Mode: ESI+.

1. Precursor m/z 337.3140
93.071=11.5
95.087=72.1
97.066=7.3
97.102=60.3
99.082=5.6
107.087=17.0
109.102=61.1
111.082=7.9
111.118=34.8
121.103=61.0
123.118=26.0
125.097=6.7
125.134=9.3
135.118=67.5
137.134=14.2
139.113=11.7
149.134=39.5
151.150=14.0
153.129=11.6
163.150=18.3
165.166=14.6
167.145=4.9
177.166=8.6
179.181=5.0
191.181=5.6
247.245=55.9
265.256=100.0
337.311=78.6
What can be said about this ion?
Ion C22H41O2+, likely [M+H]+ of C22H40O2; structure open. Estimated probability 0.73. RT = 46.6 min.
Peaks:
- 93.071 = C7H9+
- 95.087 = C7H11+
- 97.066 = C6H9O+
- 97.102 = C7H13+
- 99.082 = C6H11O+
- 107.087 = C8H11+
- 109.102 = C8H13+
- 111.082 = C7H11O+
- 111.118 = C8H15+
- 121.103 = C9H13+
- 123.118 = C9H15+
- 125.097 = C8H13O+
- 125.134 = C9H17+
- 135.118 = C10H15+
- 137.134 = C10H17+
- 139.113 = C9H15O+ (loss of C13H26O)
- 149.134 = C11H17+ (loss of C11H24O2)
- 151.150 = C11H19+ (loss of C11H22O2)
- 153.129 = C10H17O+ (loss of C12H24O)
- 163.150 = C12H19+ (loss of C10H22O2)
- 165.166 = C12H21+ (loss of C10H20O2)
- 167.145 = C11H19O+ (loss of C11H22O)
- 177.166 = C13H21+ (loss of C9H20O2)
- 179.181 = C13H23+ (loss of C9H18O2)
- 191.181 = C14H23+ (loss of C8H18O2)
- 247.245 = C18H31+ (loss of C4H10O2)
- 265.256 = C18H33O+ (loss of C4H8O)
- 337.311 = C22H41O2+ precursor

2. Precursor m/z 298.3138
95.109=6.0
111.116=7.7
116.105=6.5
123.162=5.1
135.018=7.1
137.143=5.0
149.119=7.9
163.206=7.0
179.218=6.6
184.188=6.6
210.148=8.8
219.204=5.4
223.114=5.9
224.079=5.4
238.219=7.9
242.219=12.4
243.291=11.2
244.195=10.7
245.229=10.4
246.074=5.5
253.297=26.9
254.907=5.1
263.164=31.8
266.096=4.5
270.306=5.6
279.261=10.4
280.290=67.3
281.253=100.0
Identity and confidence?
Tentative composition C19H40NO+. A better scan would help confirm this. RT = 46.1 min

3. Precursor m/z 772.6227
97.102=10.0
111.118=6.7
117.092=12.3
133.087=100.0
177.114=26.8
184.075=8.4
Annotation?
[M+NH4]+ of C40H82O12; a weak lead is CCCCCCCCCCCCCCCCCCOCCOCCOCCOCCOCCOCCOCCOCCOCCOCCOCCO or something close to it. Class: Organooxygen compounds. Estimated probability 0.52. RT = 46.7 min.
Possible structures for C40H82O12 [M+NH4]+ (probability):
- CCCCCCCCCCCCCCCCCCOCCOCCOCCOCCOCCOCCOCCOCCOCCOCCOCCO (0.45)
- not listed (0.55)
Peaks:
- 97.102 = C7H13+
- 111.118 = C8H15+
- 117.092 = C6H13O2+
- 133.087 = C6H13O3+
- 177.114 = C8H17O4+

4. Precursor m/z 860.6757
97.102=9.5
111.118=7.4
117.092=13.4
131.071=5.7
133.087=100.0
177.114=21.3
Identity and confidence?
[M+NH4]+ of C44H90O14; a weak lead is CCCCCCCCCCCCCCCCCCOCCOCCOCCOCCOCCOCCOCCOCCOCCOCCOCCOCCOCCO or something close to it. Estimated probability 0.52. RT = 45.3 min.
Possible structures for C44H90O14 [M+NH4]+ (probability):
- CCCCCCCCCCCCCCCCCCOCCOCCOCCOCCOCCOCCOCCOCCOCCOCCOCCOCCOCCO (0.33)
- not listed (0.67)
Peaks:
- 97.102 = C7H13+
- 111.118 = C8H15+
- 117.092 = C6H13O2+
- 131.071 = C6H11O3+
- 133.087 = C6H13O3+
- 177.114 = C8H17O4+

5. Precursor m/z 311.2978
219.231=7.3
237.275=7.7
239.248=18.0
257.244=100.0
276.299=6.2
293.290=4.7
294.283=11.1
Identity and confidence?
The ion is C20H39O2+. A better scan would help confirm this. Much of the strong signal is not assigned to this ion. RT = 45.7 min

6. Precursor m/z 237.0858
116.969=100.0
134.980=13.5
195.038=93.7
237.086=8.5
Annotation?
Probably not a sample metabolite as such: calcium adduct ion, CaC8H21O3S+. A better scan would help confirm this. Estimated probability 0.83. RT = 46.6 min

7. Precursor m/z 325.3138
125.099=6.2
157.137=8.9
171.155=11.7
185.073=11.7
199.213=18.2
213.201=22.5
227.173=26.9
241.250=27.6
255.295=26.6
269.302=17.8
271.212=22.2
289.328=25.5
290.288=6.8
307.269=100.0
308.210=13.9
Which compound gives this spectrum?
Tentative composition C21H41O2+. A better scan would help confirm this. Much of the strong signal is not assigned to this ion. RT = 46.3 min

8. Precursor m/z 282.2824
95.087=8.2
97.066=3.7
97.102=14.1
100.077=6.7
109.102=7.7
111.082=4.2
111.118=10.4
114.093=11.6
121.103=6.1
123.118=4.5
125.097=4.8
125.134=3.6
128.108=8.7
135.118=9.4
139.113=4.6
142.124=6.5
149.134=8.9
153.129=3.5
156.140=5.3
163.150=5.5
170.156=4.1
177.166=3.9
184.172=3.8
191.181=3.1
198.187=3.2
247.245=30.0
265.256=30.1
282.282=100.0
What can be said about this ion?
Probably FA 18:1 amide, C18H35NO, as [M+H]+. Estimated probability 0.75. RT = 45.7 min.
Peaks:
- 95.087 = C7H11+ (loss of C11H25NO)
- 97.066 = C6H9O+ (loss of C12H27N)
- 97.102 = C7H13+ (loss of C11H23NO)
- 100.077 = C5H10NO+ (loss of C13H26)
- 109.102 = C8H13+ (loss of C10H23NO)
- 111.082 = C7H11O+ (loss of C11H25N)
- 111.118 = C8H15+ (loss of C10H21NO)
- 114.093 = C6H12NO+ (loss of C12H24)
- 121.103 = C9H13+ (loss of C9H23NO)
- 123.118 = C9H15+ (loss of C9H21NO)
- 125.097 = C8H13O+ (loss of C10H23N)
- 125.134 = C9H17+ (loss of C9H19NO)
- 128.108 = C7H14NO+ (loss of C11H22)
- 135.118 = C10H15+ (loss of C8H21NO)
- 139.113 = C9H15O+ (loss of C9H21N)
- 142.124 = C8H16NO+ (loss of C10H20)
- 149.134 = C11H17+ (loss of C7H19NO)
- 153.129 = C10H17O+ (loss of C8H19N)
- 156.140 = C9H18NO+ (loss of C9H18)
- 170.156 = C10H20NO+ (loss of C8H16)
- 184.172 = C11H22NO+ (loss of C7H14)
- 198.187 = C12H24NO+ (loss of C6H12)
- 247.245 = C18H31+ (loss of H2O + NH3)
- 265.256 = C18H33O+ (loss of NH3)
- 282.282 = C18H36NO+ precursor

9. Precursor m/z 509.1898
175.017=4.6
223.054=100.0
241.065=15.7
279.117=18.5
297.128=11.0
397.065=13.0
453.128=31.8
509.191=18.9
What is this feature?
Likely metal adduct ion. Estimated probability 0.66. RT = 44.0 min

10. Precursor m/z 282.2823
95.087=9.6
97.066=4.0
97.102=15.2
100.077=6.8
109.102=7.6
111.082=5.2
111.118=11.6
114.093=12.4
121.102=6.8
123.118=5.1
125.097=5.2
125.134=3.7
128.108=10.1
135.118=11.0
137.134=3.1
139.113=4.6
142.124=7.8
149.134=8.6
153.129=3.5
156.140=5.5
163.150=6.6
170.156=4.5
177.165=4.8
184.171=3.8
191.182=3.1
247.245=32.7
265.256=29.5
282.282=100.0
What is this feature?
Probably FA 18:1 amide, C18H35NO, as [M+H]+. Estimated probability 0.75. RT = 44.7 min.
Peaks:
- 95.087 = C7H11+ (loss of C11H25NO)
- 97.066 = C6H9O+ (loss of C12H27N)
- 97.102 = C7H13+ (loss of C11H23NO)
- 100.077 = C5H10NO+ (loss of C13H26)
- 109.102 = C8H13+ (loss of C10H23NO)
- 111.082 = C7H11O+ (loss of C11H25N)
- 111.118 = C8H15+ (loss of C10H21NO)
- 114.093 = C6H12NO+ (loss of C12H24)
- 121.102 = C9H13+ (loss of C9H23NO)
- 123.118 = C9H15+ (loss of C9H21NO)
- 125.097 = C8H13O+ (loss of C10H23N)
- 125.134 = C9H17+ (loss of C9H19NO)
- 128.108 = C7H14NO+ (loss of C11H22)
- 135.118 = C10H15+ (loss of C8H21NO)
- 137.134 = C10H17+ (loss of C8H19NO)
- 139.113 = C9H15O+ (loss of C9H21N)
- 142.124 = C8H16NO+ (loss of C10H20)
- 149.134 = C11H17+ (loss of C7H19NO)
- 153.129 = C10H17O+ (loss of C8H19N)
- 156.140 = C9H18NO+ (loss of C9H18)
- 170.156 = C10H20NO+ (loss of C8H16)
- 184.171 = C11H22NO+ (loss of C7H14)
- 247.245 = C18H31+ (loss of H2O + NH3)
- 265.256 = C18H33O+ (loss of NH3)
- 282.282 = C18H36NO+ precursor

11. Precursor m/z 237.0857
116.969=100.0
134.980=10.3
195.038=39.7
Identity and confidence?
Probably not a sample metabolite as such: calcium adduct ion, CaC8H21O3S+. A better scan would help confirm this. Estimated probability 0.82. RT = 45.4 min

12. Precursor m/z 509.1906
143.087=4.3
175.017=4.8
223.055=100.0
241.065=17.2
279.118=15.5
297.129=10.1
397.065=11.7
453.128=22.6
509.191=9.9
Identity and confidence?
Likely metal adduct ion. Estimated probability 0.66. RT = 46.6 min

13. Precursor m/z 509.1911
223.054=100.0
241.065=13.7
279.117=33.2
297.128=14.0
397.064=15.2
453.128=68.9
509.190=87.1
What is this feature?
Likely metal adduct ion. Estimated probability 0.66. RT = 45.5 min

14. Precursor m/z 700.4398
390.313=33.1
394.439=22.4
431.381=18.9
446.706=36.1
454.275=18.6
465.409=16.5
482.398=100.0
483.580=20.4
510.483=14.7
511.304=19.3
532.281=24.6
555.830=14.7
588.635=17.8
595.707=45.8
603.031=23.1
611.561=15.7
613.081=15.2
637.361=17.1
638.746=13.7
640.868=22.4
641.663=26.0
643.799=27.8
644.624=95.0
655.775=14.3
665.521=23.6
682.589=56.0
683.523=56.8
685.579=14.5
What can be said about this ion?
Tentative composition C42H58N3O6+. This ion alone may not settle the call. Much of the strong signal is not assigned to this ion. RT = 44.7 min

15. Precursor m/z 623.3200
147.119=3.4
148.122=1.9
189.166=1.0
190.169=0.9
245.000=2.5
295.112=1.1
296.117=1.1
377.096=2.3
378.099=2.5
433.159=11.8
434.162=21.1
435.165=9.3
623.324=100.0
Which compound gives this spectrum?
Tentative composition C33H51O7P2+. What was isolated is the M+2 isotope of that ion. Estimated probability 0.54. RT = 43.7 min

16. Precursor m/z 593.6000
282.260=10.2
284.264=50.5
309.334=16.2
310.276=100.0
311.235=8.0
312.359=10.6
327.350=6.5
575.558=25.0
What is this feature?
Likely CCCCCCCCCCCCCCCCCC(=O)NCCNC(=O)CCCCCCCCCCCCCCCCC or a close isomer (C38H76N2O2, [M+H]+). Class: Fatty Acyls. A better scan would help confirm this. Estimated probability 0.71. RT = 44.0 min.
Possible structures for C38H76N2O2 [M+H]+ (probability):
- CCCCCCCCCCCCCCCCCC(=O)NCCNC(=O)CCCCCCCCCCCCCCCCC (0.71)
- not listed (0.29)
Peaks:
- 284.264 = C17H34NO2+
- 310.276 = C19H36NO2+

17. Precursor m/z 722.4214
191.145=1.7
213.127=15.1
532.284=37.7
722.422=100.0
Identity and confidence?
Ion C42H57N3NaO6+, likely [M+Na]+ of C42H57N3O6; structure open. Class: Benzene and substituted derivatives. Estimated probability 0.89. RT = 44.7 min.
Possible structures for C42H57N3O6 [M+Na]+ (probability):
- Antioxidant TH-1790, Cc1cc(C(C)(C)C)c(O)c(C)c1Cn1c(=O)n(Cc2c(C)cc(C(C)(C)C)c(O)c2C)c(=O)n(Cc2c(C)cc(C(C)(C)C)c(O)c2C)c1=O (0.30)
- CCc1cc(Cn2c(=O)n(Cc3cc(CC)c(O)c(C(C)(C)C)c3)c(=O)n(Cc3cc(CC)c(O)c(C(C)(C)C)c3)c2=O)cc(C(C)(C)C)c1O (0.04)
- CC(C)c1cc(Cn2c(=O)n(Cc3cc(C(C)C)c(O)c(C(C)C)c3)c(=O)n(Cc3cc(C(C)C)c(O)c(C(C)C)c3)c2=O)cc(C(C)C)c1O (0.04)
- not listed (0.62)

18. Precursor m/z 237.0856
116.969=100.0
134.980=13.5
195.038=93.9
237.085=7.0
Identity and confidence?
Probably not a sample metabolite as such: calcium adduct ion, CaC8H21O3S+. A better scan would help confirm this. Estimated probability 0.75. RT = 44.4 min

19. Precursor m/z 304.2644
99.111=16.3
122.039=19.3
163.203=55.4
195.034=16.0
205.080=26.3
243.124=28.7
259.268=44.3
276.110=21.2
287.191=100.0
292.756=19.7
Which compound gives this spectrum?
The ion is C18H35NNaO+. This ion alone may not settle the call. RT = 44.6 min

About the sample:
Sample origin: Mus musculus
Acquired on: LTQ Orbitrap Velos
Preparation in this study: Lipid extraction from about 2x10^5 dendritic cells; LC-MS in positive ion mode on an LTQ Orbitrap Velos.
Treatment: untreated
Method: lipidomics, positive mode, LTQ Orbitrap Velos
Time: 0 h
Material: dendritic cells
Dataset: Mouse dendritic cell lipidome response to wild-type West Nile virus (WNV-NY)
Tags: omics, proteomics, West Nile virus
MassIVE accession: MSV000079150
